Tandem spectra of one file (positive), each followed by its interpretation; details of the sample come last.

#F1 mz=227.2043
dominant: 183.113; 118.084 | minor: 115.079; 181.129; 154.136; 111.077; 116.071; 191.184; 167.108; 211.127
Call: Mass differences fit 2 H2O to 191.184. Retention time: 1.6 min.

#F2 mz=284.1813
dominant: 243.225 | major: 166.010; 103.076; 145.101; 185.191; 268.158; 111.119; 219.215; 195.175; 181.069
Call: Fragments with one fitting formula: 103.076 C5H11O2+. Retention time: 2.1 min.

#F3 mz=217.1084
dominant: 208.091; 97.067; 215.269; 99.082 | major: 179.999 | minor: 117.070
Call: Fragments with one fitting formula: 99.082 C6H11O+. Retention time: 0.9 min.

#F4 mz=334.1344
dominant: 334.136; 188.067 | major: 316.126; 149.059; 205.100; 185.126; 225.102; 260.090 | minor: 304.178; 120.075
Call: Formula candidates: C13H25N3O3PS+ 0.13. Mass differences fit H2O to 316.126. Retention time: 2.1 min.

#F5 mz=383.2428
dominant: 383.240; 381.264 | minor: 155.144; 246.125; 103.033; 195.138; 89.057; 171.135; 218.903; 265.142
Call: Fragments with one fitting formula: 155.144 C10H19O+. Retention time: 5.2 min.

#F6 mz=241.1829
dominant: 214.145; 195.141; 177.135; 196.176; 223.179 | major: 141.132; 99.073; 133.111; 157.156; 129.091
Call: Mass differences fit C2H6O to 195.141. Retention time: 5.1 min.

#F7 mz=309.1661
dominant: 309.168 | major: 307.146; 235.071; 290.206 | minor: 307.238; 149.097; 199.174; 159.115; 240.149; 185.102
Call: Fragments with one fitting formula: 149.097 C10H13O+. Retention time: 4.3 min.

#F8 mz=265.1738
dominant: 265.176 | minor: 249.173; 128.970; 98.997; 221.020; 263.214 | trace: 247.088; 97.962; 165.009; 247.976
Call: Ion formula probably C12H29N2S2+. This scan alone may not settle the call. Retention time: 5.3 min.

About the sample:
Organism or sample type: Homo sapiens
Instrument: maXis
Preparation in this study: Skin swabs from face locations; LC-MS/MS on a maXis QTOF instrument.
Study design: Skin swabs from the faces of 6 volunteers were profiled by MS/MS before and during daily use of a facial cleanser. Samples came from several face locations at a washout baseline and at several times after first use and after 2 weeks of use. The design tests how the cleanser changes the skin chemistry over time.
This injection: material: facial skin swab; treatment: Colgate facial cleanser; time: day 14, 88 hours after use
Dataset: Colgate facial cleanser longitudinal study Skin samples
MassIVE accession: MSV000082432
